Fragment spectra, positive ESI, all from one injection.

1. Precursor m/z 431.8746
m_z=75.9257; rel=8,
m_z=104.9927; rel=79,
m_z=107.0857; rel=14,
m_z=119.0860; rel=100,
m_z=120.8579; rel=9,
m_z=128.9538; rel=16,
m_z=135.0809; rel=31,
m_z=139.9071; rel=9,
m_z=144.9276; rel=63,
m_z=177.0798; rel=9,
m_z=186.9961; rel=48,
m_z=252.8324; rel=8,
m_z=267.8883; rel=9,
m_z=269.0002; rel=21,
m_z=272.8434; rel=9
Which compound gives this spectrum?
Reads as inorganic or metal-containing ion. This scan alone may not settle the call. (p = 0.78) The spectrum may be mixed. It comes off at 429 s. Energy setting: 35.

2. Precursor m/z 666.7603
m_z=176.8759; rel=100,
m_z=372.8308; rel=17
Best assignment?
Reads as inorganic or metal-containing ion. (p = 0.80). It comes off at 426 s. Energy setting: 35.

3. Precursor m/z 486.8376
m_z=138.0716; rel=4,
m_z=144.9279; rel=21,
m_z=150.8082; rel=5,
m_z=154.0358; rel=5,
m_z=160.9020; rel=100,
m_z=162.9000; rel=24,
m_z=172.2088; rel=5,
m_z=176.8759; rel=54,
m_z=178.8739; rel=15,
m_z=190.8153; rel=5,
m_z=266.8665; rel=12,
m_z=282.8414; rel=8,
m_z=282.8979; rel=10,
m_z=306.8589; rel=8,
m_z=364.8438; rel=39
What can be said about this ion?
Reads as inorganic or metal-containing ion. (p = 0.80). It comes off at 428 s. Energy setting: 35.

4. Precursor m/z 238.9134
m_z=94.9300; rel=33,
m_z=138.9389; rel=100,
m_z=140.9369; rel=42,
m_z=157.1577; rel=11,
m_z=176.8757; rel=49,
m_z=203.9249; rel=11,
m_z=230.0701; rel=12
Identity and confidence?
Reads as inorganic or metal-containing ion. (p = 0.80). It comes off at 427 s. Energy setting: 35.

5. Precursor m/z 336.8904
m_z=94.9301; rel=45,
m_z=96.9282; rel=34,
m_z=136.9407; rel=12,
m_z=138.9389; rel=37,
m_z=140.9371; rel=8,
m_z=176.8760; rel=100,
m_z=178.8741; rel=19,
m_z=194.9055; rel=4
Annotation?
Reads as inorganic or metal-containing ion. (p = 0.80). It comes off at 426 s. Energy setting: 35.

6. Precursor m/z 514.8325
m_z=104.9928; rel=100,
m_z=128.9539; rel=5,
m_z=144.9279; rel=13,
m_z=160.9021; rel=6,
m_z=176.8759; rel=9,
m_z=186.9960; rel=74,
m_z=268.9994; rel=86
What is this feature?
Reads as inorganic or metal-containing ion. This scan alone may not settle the call. (p = 0.78) The spectrum may be mixed. It comes off at 428 s. Energy setting: 35.

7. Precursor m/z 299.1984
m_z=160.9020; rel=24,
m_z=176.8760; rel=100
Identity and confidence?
The ion is C15H32KO3+. This ion alone may not settle the call. Some main peaks are unassigned, so the spectrum may be mixed. It comes off at 427 s. Energy setting: 35.

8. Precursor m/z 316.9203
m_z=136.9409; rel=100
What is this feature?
Reads as inorganic or metal-containing ion. (p = 0.80). It comes off at 428 s. Energy setting: 35.

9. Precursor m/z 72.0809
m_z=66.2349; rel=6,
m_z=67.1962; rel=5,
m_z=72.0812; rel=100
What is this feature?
Best ion formula, uncertain: C4H10N+. This ion alone may not settle the call. It comes off at 425 s. Energy setting: 35.

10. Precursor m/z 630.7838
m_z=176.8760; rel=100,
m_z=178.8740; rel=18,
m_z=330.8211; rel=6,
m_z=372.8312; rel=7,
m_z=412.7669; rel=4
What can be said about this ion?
Reads as inorganic or metal-containing ion. (p = 0.80) The spectrum may be mixed. It comes off at 427 s. Energy setting: 35.

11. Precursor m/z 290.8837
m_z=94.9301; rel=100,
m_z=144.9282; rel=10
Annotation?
Reads as inorganic or metal-containing ion. (p = 0.80). It comes off at 427 s. Energy setting: 35.

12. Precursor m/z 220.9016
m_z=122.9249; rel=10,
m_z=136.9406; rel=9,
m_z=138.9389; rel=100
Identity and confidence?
Reads as salt cluster ion (CH4O6PK2+). This scan alone may not settle the call. (p = 0.93) The spectrum may be mixed. It comes off at 428 s. Energy setting: 35.

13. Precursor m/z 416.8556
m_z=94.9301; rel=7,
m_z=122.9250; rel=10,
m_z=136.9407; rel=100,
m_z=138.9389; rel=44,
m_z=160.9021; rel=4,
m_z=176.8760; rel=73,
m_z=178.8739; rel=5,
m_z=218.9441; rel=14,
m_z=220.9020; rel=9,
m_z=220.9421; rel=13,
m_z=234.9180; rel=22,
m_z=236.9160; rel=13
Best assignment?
Reads as inorganic or metal-containing ion. (p = 0.80). It comes off at 426 s. Energy setting: 35.

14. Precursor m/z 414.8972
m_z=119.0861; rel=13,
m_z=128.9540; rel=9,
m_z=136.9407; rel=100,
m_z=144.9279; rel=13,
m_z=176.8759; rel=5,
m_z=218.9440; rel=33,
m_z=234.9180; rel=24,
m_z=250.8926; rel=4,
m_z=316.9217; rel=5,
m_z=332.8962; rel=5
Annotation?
Reads as inorganic or metal-containing ion. (p = 0.80). It comes off at 428 s. Energy setting: 35.

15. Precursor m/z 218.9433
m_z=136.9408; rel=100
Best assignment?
Reads as salt cluster ion (C2H6O6PNaK+). (p = 0.97). It comes off at 428 s. Energy setting: 35.

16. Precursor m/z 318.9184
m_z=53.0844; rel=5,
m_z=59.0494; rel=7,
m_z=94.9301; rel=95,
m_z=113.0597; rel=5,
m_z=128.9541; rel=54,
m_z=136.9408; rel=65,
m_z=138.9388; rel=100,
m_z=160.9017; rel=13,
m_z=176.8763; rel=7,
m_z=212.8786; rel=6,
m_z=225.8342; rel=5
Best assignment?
Reads as inorganic or metal-containing ion. (p = 0.80). It comes off at 428 s. Energy setting: 35.

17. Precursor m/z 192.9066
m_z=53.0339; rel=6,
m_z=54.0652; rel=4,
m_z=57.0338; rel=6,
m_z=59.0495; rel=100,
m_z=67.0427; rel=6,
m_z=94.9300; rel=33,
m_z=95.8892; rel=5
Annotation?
Precursor loses H3PO4 to 94.9300. No formula scored well. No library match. It comes off at 427 s. Energy setting: 35.

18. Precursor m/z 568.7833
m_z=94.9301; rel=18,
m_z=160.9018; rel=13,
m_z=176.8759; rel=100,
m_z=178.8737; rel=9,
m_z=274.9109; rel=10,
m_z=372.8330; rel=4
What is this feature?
Reads as inorganic or metal-containing ion. (p = 0.80). It comes off at 427 s. Energy setting: 35.

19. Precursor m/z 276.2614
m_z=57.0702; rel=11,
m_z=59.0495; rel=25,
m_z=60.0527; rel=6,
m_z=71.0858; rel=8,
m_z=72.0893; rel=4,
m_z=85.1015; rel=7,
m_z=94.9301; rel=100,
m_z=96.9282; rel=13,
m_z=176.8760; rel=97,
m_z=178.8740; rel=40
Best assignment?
The ion is C16H35O3+. What was isolated is the M+1 isotope of that ion. The spectrum may be mixed. It comes off at 425 s. Energy setting: 35.

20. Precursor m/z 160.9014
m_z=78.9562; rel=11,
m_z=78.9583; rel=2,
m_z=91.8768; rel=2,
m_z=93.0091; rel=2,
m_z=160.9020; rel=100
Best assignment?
Reads as inorganic or metal-containing ion. (p = 0.65). It comes off at 428 s. Energy setting: 35.

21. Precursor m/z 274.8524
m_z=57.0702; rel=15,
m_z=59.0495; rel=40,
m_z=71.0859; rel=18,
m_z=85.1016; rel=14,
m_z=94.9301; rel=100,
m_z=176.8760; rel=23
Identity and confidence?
No formula scored well. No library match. The spectrum may be mixed. It comes off at 427 s. Energy setting: 35.

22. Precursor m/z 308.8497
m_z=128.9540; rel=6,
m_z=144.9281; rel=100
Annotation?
Reads as inorganic or metal-containing ion. This scan alone may not settle the call. (p = 0.78) The spectrum may be mixed. It comes off at 428 s. Energy setting: 35.

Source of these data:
Sample origin: Vibrio cholerae
Mass spectrometer: Thermo Fusion Orbitrap
This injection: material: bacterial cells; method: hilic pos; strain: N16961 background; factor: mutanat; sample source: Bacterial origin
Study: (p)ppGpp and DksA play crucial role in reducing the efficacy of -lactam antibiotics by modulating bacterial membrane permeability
